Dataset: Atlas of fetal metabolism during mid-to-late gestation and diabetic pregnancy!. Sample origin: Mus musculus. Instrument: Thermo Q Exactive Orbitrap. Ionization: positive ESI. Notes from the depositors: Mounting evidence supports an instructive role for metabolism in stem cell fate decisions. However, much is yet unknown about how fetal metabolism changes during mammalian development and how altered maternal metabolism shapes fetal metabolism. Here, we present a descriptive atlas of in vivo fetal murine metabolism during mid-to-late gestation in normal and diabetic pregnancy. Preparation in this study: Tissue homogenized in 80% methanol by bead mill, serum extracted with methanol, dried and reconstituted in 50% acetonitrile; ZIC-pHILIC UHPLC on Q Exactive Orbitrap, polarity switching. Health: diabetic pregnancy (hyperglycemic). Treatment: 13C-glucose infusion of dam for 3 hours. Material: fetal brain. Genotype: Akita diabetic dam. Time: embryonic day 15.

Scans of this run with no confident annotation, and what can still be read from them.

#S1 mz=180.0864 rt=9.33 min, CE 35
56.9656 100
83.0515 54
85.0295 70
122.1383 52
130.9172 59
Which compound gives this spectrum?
Ion formula probably C6H14NO5+. A better scan would help confirm this. Some main peaks are unassigned, so the spectrum may be mixed. The spectrum may be mixed.

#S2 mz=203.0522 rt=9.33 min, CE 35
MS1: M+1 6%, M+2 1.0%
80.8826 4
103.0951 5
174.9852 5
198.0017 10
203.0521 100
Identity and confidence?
Ion formula probably C6H12NaO6+. Another ion of the same compound would help confirm this.

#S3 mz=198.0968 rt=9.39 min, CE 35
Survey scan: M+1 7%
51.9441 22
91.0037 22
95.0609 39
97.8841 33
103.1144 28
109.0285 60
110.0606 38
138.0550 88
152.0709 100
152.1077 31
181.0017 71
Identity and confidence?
Ion formula probably C6H16NO6+. A better scan would help confirm this. Some main peaks are unassigned, so the spectrum may be mixed.

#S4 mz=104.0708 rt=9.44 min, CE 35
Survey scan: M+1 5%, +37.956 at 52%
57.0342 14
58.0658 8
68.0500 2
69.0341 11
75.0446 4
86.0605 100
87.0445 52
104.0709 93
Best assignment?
Likely gamma-Aminobutyric acid, NCCCC(=O)O (C4H9NO2, [M+H]+).
Peaks: 57.0342 C3H5O+ loss of CH5NO; 58.0658 C3H8N+ loss of CH2O2; 69.0341 C4H5O+ loss of H2O + NH3; 75.0446 C3H7O2+ loss of CH3N; 86.0605 C4H8NO+ loss of H2O; 87.0445 C4H7O2+ loss of NH3; 104.0709 C4H10NO2+ (precursor)
Chance of each structure for C4H9NO2 [M+H]+: gamma-Aminobutyric acid, NCCCC(=O)O 72%; none of these 28%

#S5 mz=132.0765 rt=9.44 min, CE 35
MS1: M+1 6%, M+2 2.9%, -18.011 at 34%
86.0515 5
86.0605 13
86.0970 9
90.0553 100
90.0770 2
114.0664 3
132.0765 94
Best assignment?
[M+H]+ of C4H9N3O2; best candidate, uncertain: Creatine, CN(CC(=O)O)C(=N)N.
Peaks: 90.0553 C3H8NO2+ loss of CH2N2; 132.0765 C4H10N3O2+ (precursor)
Chance of each structure for C4H9N3O2 [M+H]+: Creatine, CN(CC(=O)O)C(=N)N 68%; none of these 32%

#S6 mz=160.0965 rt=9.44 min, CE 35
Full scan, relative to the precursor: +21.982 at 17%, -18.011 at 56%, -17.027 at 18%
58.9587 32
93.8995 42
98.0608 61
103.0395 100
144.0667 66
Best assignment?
Ion C7H14NO3+, likely [M+H]+ of C7H13NO3; structure open.
Peaks: 98.0608 C5H8NO+ loss of C2H6O2; 103.0395 C4H7O3+ loss of C3H7N

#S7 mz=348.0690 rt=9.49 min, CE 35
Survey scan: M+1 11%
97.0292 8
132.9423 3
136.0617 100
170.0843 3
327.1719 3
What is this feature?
Ion C10H15N5O7P+, likely [M+H]+ of C10H14N5O7P; structure open.
Peaks: 97.0292 C5H5O2+; 136.0617 C5H6N5+
Chance of each structure for C10H14N5O7P [M+H]+: adenosine 5'-monophosphate, Nc1ncnc2c1ncn2C1OC(COP(=O)(O)O)C(O)C1O 44%; 2'-Adenylic acid, Nc1ncnc2c1ncn2C1OC(CO)C(O)C1OP(=O)(O)O 10%; none of these 46%

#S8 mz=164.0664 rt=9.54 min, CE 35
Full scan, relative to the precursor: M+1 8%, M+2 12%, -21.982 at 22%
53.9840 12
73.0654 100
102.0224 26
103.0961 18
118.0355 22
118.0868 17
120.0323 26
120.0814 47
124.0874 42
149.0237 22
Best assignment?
No annotation.

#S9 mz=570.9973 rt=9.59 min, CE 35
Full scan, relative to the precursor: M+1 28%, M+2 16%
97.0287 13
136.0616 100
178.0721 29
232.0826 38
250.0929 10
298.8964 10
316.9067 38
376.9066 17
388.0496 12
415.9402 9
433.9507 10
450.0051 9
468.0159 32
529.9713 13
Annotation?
Small ions: 136.0616 C5H6N5+, 97.0287 C5H5O2+.

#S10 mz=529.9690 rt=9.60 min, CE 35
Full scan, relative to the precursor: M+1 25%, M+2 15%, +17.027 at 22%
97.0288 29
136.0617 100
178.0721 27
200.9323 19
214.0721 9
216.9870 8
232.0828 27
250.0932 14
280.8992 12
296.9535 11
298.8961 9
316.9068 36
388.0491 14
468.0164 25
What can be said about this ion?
Small ions: 136.0617 C5H6N5+, 97.0288 C5H5O2+.

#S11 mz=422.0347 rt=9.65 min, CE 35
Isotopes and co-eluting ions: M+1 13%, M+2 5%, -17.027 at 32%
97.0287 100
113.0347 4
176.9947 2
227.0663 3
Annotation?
Likely Uridine 5'-diphosphate, O=c1ccn(C2OC(COP(=O)(O)OP(=O)(O)O)C(O)C2O)c(=O)[nH]1 (C9H14N2O12P2, [M+NH4]+).
Peaks: 97.0287 C5H5O2+
Chance of each structure for C9H14N2O12P2 [M+NH4]+: Uridine 5'-diphosphate, O=c1ccn(C2OC(COP(=O)(O)OP(=O)(O)O)C(O)C2O)c(=O)[nH]1 88%; none of these 12%

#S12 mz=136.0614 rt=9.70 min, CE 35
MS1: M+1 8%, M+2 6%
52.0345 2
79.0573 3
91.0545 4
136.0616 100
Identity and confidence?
Ion formula probably C5H6N5+.

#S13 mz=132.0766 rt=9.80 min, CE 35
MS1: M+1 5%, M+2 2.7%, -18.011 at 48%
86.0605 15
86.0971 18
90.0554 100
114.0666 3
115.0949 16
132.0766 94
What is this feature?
[M+H]+ of C4H9N3O2; best candidate, uncertain: Creatine, CN(CC(=O)O)C(=N)N.
Peaks: 90.0554 C3H8NO2+ loss of CH2N2; 132.0766 C4H10N3O2+ (precursor)
Chance of each structure for C4H9N3O2 [M+H]+: Creatine, CN(CC(=O)O)C(=N)N 67%; none of these 33%

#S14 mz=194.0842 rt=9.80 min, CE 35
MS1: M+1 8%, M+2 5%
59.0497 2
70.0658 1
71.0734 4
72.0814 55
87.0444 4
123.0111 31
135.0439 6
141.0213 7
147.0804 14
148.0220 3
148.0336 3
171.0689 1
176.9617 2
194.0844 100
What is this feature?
Ion formula probably C7H16NO3S+.
Peaks: 72.0814 C4H10N+ loss of C3H6O3S; 87.0444 C4H7O2+ loss of C3H9NOS; 123.0111 C3H7O3S+ loss of C4H9N; 194.0844 C7H16NO3S+ (precursor)

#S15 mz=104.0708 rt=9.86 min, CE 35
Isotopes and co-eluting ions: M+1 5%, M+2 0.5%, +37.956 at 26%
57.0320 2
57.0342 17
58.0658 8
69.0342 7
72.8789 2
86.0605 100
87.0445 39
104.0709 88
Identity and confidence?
Likely gamma-Aminobutyric acid, NCCCC(=O)O (C4H9NO2, [M+H]+).
Peaks: 57.0342 C3H5O+ loss of CH5NO; 58.0658 C3H8N+ loss of CH2O2; 69.0342 C4H5O+ loss of H2O + NH3; 86.0605 C4H8NO+ loss of H2O; 87.0445 C4H7O2+ loss of NH3; 104.0709 C4H10NO2+ (precursor)
Chance of each structure for C4H9NO2 [M+H]+: gamma-Aminobutyric acid, NCCCC(=O)O 71%; none of these 29%

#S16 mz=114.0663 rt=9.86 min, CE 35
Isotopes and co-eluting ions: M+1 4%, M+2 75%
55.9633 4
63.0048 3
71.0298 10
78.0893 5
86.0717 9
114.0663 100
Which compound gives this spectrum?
The ion is C4H8N3O+. A better scan would help confirm this.

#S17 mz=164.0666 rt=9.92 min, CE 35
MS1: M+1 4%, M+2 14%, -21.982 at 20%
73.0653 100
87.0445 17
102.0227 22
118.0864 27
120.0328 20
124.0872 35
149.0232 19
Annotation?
Small ions: 87.0445 C4H7O2+.

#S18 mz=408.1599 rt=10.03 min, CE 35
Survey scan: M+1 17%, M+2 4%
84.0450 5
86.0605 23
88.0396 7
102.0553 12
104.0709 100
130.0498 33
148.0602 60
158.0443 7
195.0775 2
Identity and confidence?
Ion formula probably C15H26N3O10+. Another ion of the same compound would help confirm this.
Peaks: 84.0450 C4H6NO+; 86.0605 C4H8NO+; 88.0396 C3H6NO2+; 102.0553 C4H8NO2+; 104.0709 C4H10NO2+; 130.0498 C5H8NO3+; 148.0602 C5H10NO4+; 158.0443 C6H8NO4+

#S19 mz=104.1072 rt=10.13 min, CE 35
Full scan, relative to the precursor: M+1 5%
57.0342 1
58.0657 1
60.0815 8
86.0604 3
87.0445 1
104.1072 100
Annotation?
Likely Choline, C[N+](C)(C)CCO (C5H14NO, [M]+). Likely class: Organonitrogen compounds. A better scan would help confirm this.
Peaks: 57.0342 C3H5O+ loss of C2H9N; 58.0657 C3H8N+ dimethyliminium; 60.0815 C3H10N+ protonated trimethylamine; 104.1072 C5H14NO+ (precursor)
Chance of each structure for C5H14NO [M]+: Choline, C[N+](C)(C)CCO 83%; none of these 17%

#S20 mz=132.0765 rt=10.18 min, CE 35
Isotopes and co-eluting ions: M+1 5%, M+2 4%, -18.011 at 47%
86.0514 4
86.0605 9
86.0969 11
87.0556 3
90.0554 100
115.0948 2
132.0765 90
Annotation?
[M+H]+ of C4H9N3O2; best candidate, uncertain: Creatine, CN(CC(=O)O)C(=N)N.
Peaks: 90.0554 C3H8NO2+ loss of CH2N2; 132.0765 C4H10N3O2+ (precursor)
Chance of each structure for C4H9N3O2 [M+H]+: Creatine, CN(CC(=O)O)C(=N)N 68%; none of these 32%

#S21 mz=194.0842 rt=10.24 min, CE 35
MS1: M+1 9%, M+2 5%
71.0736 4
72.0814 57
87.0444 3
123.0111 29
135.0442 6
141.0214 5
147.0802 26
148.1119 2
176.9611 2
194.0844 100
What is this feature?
Ion formula probably C7H16NO3S+.
Peaks: 72.0814 C4H10N+ loss of C3H6O3S; 87.0444 C4H7O2+ loss of C3H9NOS; 123.0111 C3H7O3S+ loss of C4H9N; 194.0844 C7H16NO3S+ (precursor)

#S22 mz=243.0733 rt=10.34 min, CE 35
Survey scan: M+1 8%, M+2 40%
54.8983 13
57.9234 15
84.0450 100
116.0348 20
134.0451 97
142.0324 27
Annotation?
Small ions: 116.0348 C4H6NO3+, 84.0450 C4H6NO+. Tentative formulas, best first: C6H16N2O6P+ 0.42.

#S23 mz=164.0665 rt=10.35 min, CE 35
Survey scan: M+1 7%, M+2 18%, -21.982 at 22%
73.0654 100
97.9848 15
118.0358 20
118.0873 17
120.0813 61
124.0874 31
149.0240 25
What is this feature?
Unassigned.

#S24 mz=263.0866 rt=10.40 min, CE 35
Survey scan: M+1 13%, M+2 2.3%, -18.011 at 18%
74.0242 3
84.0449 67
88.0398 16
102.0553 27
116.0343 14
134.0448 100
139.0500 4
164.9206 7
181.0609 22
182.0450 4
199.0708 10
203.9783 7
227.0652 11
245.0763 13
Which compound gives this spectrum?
[M+H]+ of C9H14N2O7; probably NC(CCC(=O)O)C(=O)NC(CC(=O)O)C(=O)O or a near isomer.
Peaks: 84.0449 C4H6NO+ loss of C5H9NO6; 88.0398 C3H6NO2+ loss of C6H9NO5; 102.0553 C4H8NO2+ loss of C5H7NO5; 116.0343 C4H6NO3+ loss of C5H9NO4; 134.0448 C4H8NO4+ loss of C5H7NO3; 181.0609 C8H9N2O3+ loss of CH6O4; 182.0450 C8H8NO4+ loss of CH7NO3; 199.0708 C8H11N2O4+ loss of CH2O2 + H2O; 227.0652 C9H11N2O5+ loss of 2 H2O; 245.0763 C9H13N2O6+ loss of H2O
Chance of each structure for C9H14N2O7 [M+H]+: NC(CCC(=O)O)C(=O)NC(CC(=O)O)C(=O)O 70%; Glutamylaspartate, NC(CCC(=O)NC(CC(=O)O)C(=O)O)C(=O)O 7%; none of these 23%

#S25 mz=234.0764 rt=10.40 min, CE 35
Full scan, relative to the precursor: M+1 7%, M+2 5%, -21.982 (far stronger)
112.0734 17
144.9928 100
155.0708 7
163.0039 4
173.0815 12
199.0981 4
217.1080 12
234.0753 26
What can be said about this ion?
[M+Na]+ of C7H17NO4S; best candidate, uncertain: C[N+](C)(CCO)CCCS(=O)(=O)[O-].
Peaks: 112.0734 C4H11NNaO+ loss of C3H6O3S; 144.9928 C3H6NaO3S+ loss of C4H11NO; 234.0753 C7H17NNaO4S+ (precursor)
Chance of each structure for C7H17NO4S [M+Na]+: C[N+](C)(CCO)CCCS(=O)(=O)[O-] 59%; none of these 41%

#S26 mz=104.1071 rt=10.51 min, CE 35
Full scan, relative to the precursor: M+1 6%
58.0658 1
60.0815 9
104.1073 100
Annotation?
Ion formula probably C5H14NO+.
Peaks: 58.0658 C3H8N+ loss of C2H6O; 60.0815 C3H10N+ loss of C2H4O; 104.1073 C5H14NO+ (precursor)

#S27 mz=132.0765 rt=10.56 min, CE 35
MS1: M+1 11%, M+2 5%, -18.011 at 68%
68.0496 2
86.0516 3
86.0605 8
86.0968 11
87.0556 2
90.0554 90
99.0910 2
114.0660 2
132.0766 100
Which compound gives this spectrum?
[M+H]+ of C4H9N3O2; best candidate, uncertain: Creatine, CN(CC(=O)O)C(=N)N. Likely class: Carboxylic acids and derivatives.
Peaks: 90.0554 C3H8NO2+ loss of CH2N2; 132.0766 C4H10N3O2+ (precursor)
Chance of each structure for C4H9N3O2 [M+H]+: Creatine, CN(CC(=O)O)C(=N)N 68%; none of these 32%

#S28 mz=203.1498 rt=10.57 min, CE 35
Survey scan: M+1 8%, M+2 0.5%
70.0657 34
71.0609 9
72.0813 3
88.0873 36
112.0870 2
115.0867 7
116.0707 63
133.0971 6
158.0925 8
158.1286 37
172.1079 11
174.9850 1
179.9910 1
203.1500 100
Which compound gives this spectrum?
[M+H]+ of C8H18N4O2; best candidate, uncertain: Symmetric dimethylarginine, CN=C(NC)NCCCC(N)C(=O)O. Likely class: Carboxylic acids and derivatives.
Peaks: 70.0657 C4H8N+ loss of C4H11N3O2; 71.0609 C3H7N2+ loss of C5H12N2O2; 72.0813 C4H10N+ loss of C4H9N3O2; 88.0873 C3H10N3+ loss of C5H9NO2; 115.0867 C5H11N2O+ loss of C3H8N2O; 116.0707 C5H10NO2+ loss of C3H9N3; 133.0971 C5H13N2O2+ loss of C3H6N2; 158.0925 C6H12N3O2+ loss of C2H7N; 158.1286 C7H16N3O+ loss of CH3NO; 172.1079 C7H14N3O2+ loss of CH5N; 203.1500 C8H19N4O2+ (precursor)
Chance of each structure for C8H18N4O2 [M+H]+: Symmetric dimethylarginine, CN=C(NC)NCCCC(N)C(=O)O 53%; N,N-dimethylarginine, [H]N=C(NCCCC(N)C(=O)O)N(C)C 12%; none of these 35%

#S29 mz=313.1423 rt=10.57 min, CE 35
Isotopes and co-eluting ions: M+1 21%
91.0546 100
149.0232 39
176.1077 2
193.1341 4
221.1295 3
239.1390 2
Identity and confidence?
[M+H]+ of C19H20O4; probably Benzyl butyl phthalate, CCCCOC(=O)c1ccccc1C(=O)OCc1ccccc1 or a near isomer.
Peaks: 91.0546 C7H7+; 149.0232 C8H5O3+ loss of C11H16O
Chance of each structure for C19H20O4 [M+H]+: Benzyl butyl phthalate, CCCCOC(=O)c1ccccc1C(=O)OCc1ccccc1 86%; none of these 14%
